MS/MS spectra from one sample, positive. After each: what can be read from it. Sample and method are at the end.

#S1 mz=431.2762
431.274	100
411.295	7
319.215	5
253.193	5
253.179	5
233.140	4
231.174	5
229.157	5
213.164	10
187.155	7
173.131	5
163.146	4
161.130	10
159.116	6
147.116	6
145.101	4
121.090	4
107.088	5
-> The ion is C24H40NaO5+. A better scan would help confirm this. RT 5.0 min.

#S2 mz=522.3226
522.324	14	precursor
505.310	21
504.314	72	C29H46NO4S+ loss of H2O
487.262	18
486.264	44
410.235	13	C22H36NO4S+
379.300	36
250.110	46	C10H20NO4S+
213.161	18
211.150	16
199.146	36
187.149	17	C14H19+
185.129	19
161.131	20	C12H17+
159.116	24	C12H15+
148.004	100
147.115	14
126.021	26	C2H8NO3S+
-> Ion C29H48NO5S+, likely [M+H-2H2O]+ of C29H51NO7S; structure open. Class: Steroids and steroid derivatives. A better scan would help confirm this. Confidence 0.74. RT 4.4 min.

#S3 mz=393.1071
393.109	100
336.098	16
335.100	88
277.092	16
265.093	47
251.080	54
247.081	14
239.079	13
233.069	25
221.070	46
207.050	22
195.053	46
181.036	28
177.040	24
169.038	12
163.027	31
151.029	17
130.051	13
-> Reads as metal adduct ion. Confidence 0.66. RT 2.7 min.

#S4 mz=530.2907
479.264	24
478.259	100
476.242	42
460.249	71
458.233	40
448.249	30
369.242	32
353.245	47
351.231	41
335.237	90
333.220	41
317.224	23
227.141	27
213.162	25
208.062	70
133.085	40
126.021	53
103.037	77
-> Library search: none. Formula: undetermined. RT 3.9 min.

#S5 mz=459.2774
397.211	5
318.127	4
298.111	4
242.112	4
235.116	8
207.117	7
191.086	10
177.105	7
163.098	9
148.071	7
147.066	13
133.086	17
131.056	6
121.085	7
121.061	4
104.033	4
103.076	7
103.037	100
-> The ion is C20H43O11+. A better scan would help confirm this. Some main peaks are unassigned, so the spectrum may be mixed. RT 3.1 min.

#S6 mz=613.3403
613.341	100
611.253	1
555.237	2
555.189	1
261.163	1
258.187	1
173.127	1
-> Tentative composition C26H54NaO14+. This ion alone may not settle the call. RT 3.3 min.

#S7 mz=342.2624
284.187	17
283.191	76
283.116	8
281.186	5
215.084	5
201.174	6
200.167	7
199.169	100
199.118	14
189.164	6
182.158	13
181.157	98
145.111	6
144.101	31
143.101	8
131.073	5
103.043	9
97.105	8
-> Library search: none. Formula candidates: C19H36NO4+ (63% of fragment height). If C19H36NO4+: peaks explained: 284.187 C15H26NO4+, 283.191 C16H27O4+, 199.169 C12H23O2+, 181.157 C12H21O+, 144.101 C7H14NO2+. Neutral losses: C3H9N to 283.191. RT 4.9 min.

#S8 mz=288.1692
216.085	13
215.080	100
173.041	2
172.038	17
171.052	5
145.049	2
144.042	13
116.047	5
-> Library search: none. Formula candidates: C16H22N3O2+ (49% of fragment height). RT 4.3 min.

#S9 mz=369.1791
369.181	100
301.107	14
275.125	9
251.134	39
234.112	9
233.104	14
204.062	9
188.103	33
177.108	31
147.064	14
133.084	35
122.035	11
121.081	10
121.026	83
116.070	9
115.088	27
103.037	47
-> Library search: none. Formula: undetermined. Small ions: 116.070 C5H10NO2+, 103.037 C4H7O3+. RT 3.5 min.

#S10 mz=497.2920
464.280	100
399.324	57	C27H43O2+ loss of H2O4S
381.310	69
339.265	59	C24H35O+
321.254	47
229.159	35	C16H21O+
215.178	57	C16H23+
213.164	46	C16H21+
208.064	46
201.160	40
199.148	42	C15H19+
187.147	35	C14H19+
161.132	36	C12H17+
159.115	49
147.117	64	C11H15+
133.100	34	C10H13+
126.021	90
109.101	37	C8H13+
-> The ion is C27H45O6S+. Confidence 0.95. RT 4.8 min.

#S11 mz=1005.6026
845.693	2
469.282	7
468.284	27
467.280	100
464.286	3
450.273	5
449.269	16
405.332	3
388.328	14
387.323	42	C26H43O2+
371.321	3
370.317	27
369.314	91	C26H41O+
352.305	7
351.302	28	C26H39+
271.204	5	C19H27O+
257.226	3
253.194	2
-> Ion C52H93O14S2+, likely [2M+H]+ of C26H46O7S; structure open. Class: Steroids and steroid derivatives. This ion alone may not settle the call. Confidence 0.81. RT 5.1 min.

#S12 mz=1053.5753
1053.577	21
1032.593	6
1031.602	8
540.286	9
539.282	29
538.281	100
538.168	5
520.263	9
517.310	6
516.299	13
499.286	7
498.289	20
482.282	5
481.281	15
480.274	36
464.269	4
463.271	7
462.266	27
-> The ion is C52H90N2NaO14S2+. RT 4.3 min.

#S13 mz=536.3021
518.290	49	C29H44NO5S+ loss of H2O
504.312	27
500.284	33	C29H42NO4S+ loss of 2 H2O
395.292	29	C27H39O2+
393.281	26
337.253	57
319.237	49
253.194	27	C19H25+
251.178	42	C19H23+
237.160	26
236.059	34	C8H14NO5S+
213.162	37	C16H21+
199.145	35
187.151	28	C11H23S+
159.114	30
157.101	28	C12H13+
148.001	39
126.021	100	C2H8NO3S+
-> Tentative composition C29H46NO6S+. A better scan would help confirm this. Confidence 0.77. RT 4.5 min.

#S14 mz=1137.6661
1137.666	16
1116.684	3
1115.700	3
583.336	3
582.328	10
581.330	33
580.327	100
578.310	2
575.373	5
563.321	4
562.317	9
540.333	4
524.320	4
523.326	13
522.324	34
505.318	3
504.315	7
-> Tentative composition C58H102N2NaO14S2+. Some main peaks are unassigned, so the spectrum may be mixed. RT 4.9 min.

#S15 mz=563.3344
563.334	80	precursor
465.285	19
464.268	23	C22H42NO7S+ loss of C5H9NO
439.305	22
438.321	100
437.317	21	C25H45N2O2S+
384.223	17
379.247	13
277.213	33
277.187	15
175.144	12	C8H19N2O2+
165.123	13	C6H17N2O3+
162.113	19	C7H16NO3+
159.119	16	C9H19S+
149.132	19	C11H17+
144.102	20	C7H14NO2+
135.115	20
126.020	64
-> Tentative composition C27H51N2O8S+. A better scan would help confirm this. Confidence 0.70. RT 4.6 min.
Chance of each structure for C27H50N2O8S [M+H]+: C[N+](C)(C)CC(CC(=O)[O-])OC(=O)CCCCCCCC=CCCCCCCCC(=O)NCCS(=O)(=O)O (in silico), p=11%; something else, p=89%

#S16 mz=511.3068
431.349	43	C28H47O3+ loss of SO3
413.342	69	C28H45O2+ loss of H2O4S
396.337	39
395.332	100	C25H47OS+
271.202	59
253.193	50	C19H25+
215.175	27
213.165	51	C16H21+
199.149	44
187.148	34	C14H19+
185.132	28	C14H17+
173.131	40	C13H17+
161.133	38	C12H17+
159.115	48
147.114	36
145.099	36
123.115	35	C9H15+
119.086	34	C9H11+
-> Ion C28H47O6S+, likely [M+H-2H2O]+ of C28H50O8S; structure open. Class: Steroids and steroid derivatives. Confidence 0.76. RT 5.1 min.
Chance of each structure for C28H50O8S [M+H-2H2O]+: CC(CCC(C)C(C)(O)COS(=O)(=O)O)C1CCC2C3C(O)CC4CC(O)CCC4(C)C3CC(O)C12C (in silico), p=11%; something else, p=89%

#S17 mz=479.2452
479.244	100	precursor
451.229	1
450.745	2
450.241	5
235.117	1	C10H19O6+
225.088	1
221.140	1
207.122	1	C9H19O5+
203.075	2	C9H15O3S+
191.092	1	C8H15O5+
181.061	1
177.112	3
168.055	1
166.089	1
147.066	1	C6H11O4+
144.077	2
133.084	5
103.038	4	C4H7O3+
-> Tentative composition C26H39O6S+. This ion alone may not settle the call. Confidence 0.69. RT 3.7 min.

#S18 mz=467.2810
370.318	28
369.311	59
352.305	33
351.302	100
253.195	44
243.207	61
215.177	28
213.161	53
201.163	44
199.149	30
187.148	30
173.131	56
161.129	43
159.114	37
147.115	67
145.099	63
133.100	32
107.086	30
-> Tentative composition C26H43O5S+. A better scan would help confirm this. Some main peaks are unassigned, so the spectrum may be mixed. RT 5.0 min.

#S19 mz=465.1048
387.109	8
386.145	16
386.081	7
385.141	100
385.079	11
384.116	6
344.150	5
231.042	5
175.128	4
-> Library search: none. Formula candidates: C22H22KN2O7+ (93% of fragment height). Neutral losses: HPO3 to 385.141. RT 2.4 min.

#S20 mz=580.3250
562.315	8	C29H49NNaO6S+ loss of H2O
556.257	4
555.306	5
555.234	6
554.247	10
544.295	9
542.248	5
528.299	6
527.287	15
526.292	23
524.274	8
461.296	5
417.261	5
401.293	4
253.193	4
199.153	4
166.013	7	C7H4NO4+
148.004	100
-> Tentative composition C29H51NNaO7S+. Class: Steroids and steroid derivatives. Confidence 0.90. RT 4.5 min.

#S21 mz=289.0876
289.087	100	precursor
273.122	1
245.129	1
233.089	1
232.090	3
231.083	44	C8H16NaO6+ loss of C2H2O2
227.118	1
173.078	1
-> Tentative composition C10H18NaO8+. Confidence 0.81. RT 1.3 min.

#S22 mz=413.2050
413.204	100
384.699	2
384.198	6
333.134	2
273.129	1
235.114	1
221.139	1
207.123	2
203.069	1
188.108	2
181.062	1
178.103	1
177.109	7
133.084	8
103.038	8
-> Tentative composition C23H29N2O5+. A better scan would help confirm this. RT 3.6 min.

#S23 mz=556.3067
554.280	13
553.280	14
553.243	9
552.776	9
536.266	10
283.177	13
235.117	20	C10H19O6+
221.137	16
207.118	12	C16H15+
191.088	15
177.111	52
175.094	9
173.080	11	C8H13O4+
148.000	10	C2H7KNO4+
147.062	24
133.085	84
131.068	13	C6H11O3+
103.037	100
-> The ion is C30H47KNO6+. This ion alone may not settle the call. Confidence 0.91. RT 3.9 min.

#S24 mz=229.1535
229.154	100	precursor
219.019	4
184.003	4
182.088	5
170.078	7
158.037	5
147.117	5
143.089	18
142.086	95	C7H12NO2+ loss of C4H9NO
142.052	14
124.075	8	C7H10NO+
114.060	7
113.086	5
110.062	4
96.084	6
-> [M+H]+ of C11H20N2O3; best candidate, uncertain: Tmap, CC(C(=O)N1CCCC1C(=O)[O-])[N+](C)(C)C. A better scan would help confirm this. Confidence 0.67. RT 0.4 min.
Chance of each structure for C11H20N2O3 [M+H]+: Tmap, CC(C(=O)N1CCCC1C(=O)[O-])[N+](C)(C)C, p=67%; something else, p=33%

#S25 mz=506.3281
506.330	76	precursor
489.247	38
382.316	34	C23H44NOS+
250.113	41	C10H20NO4S+
243.212	36
215.178	75	C16H23+
201.162	77	C15H21+
189.162	37	C14H21+
187.140	50
175.143	37
161.133	100	C12H17+
159.118	42	C12H15+
149.133	37	C11H17+
147.111	35
145.098	47
135.116	43	C10H15+
126.020	50	C2H8NO3S+
109.100	38	C8H13+
-> Tentative composition C29H48NO4S+. Confidence 0.80. RT 5.0 min.

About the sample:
Source given for the study: animalia
Mass spectrometer: maXis
Preparation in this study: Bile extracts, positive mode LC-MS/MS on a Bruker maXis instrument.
Material: bile
Method: positive mode LC-MS/MS, maXis
Data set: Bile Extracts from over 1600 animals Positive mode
